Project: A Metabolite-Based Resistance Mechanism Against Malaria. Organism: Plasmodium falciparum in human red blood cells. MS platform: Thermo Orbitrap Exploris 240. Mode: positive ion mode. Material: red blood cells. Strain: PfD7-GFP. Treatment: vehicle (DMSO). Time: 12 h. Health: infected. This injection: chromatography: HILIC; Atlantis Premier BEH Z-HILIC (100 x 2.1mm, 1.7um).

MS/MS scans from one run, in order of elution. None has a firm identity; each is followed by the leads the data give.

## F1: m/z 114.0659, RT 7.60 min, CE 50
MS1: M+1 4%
114.066;100 "C4H8N3O+ precursor"
94.022;11
86.071;14 "C3H8N3+ (CO lost)"
79.069;11
44.049;92 "C2H6N+ (C2H2N2O lost)"
Identity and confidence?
Ion C4H8N3O+, likely [M+H]+ of C4H7N3O; structure open. (p = 0.86).
Candidates for C4H7N3O [M+H]+, with the chance of each: Creatinine, CN1CC(=O)NC1=N: 34%; not listed: 66%

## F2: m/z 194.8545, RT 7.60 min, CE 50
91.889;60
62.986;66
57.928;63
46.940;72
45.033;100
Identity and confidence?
Reads as inorganic or metal-containing ion. (p = 0.65) The spectrum may be mixed.

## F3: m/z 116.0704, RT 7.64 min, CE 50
116.071;38 "C5H10NO2+ precursor"
70.065;100 "C4H8N+ (CH2O2 lost)"
What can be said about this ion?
Ion C5H10NO2+, likely [M+H]+ of C5H9NO2; structure open. Likely class: Carboxylic acids and derivatives. (p = 0.84).
Candidates for C5H9NO2 [M+H]+, with the chance of each: Proline, O=C(O)C1CCCN1: 37%; not listed: 63%

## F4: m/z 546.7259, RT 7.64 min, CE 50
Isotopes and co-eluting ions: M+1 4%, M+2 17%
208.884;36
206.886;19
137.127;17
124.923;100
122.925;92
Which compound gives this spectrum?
Reads as inorganic or metal-containing ion. (p = 0.80)

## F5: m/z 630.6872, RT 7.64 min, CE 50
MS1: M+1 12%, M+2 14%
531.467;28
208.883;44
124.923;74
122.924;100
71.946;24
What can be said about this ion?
Reads as inorganic or metal-containing ion. (p = 0.65)

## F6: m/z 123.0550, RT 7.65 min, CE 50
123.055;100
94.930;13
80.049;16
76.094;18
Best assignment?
Tentative composition C6H7N2O+. The spectrum may be mixed.

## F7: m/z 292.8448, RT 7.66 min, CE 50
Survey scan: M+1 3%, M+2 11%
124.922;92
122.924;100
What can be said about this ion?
Reads as inorganic or metal-containing ion. (p = 0.65)

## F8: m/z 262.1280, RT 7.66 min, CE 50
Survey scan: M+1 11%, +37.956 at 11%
120.990;24
105.118;26
86.032;46
85.029;100 "C4H5O2+ (C7H15NO4 lost)"
Identity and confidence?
Tentative composition C11H20NO6+. (p = 0.89)
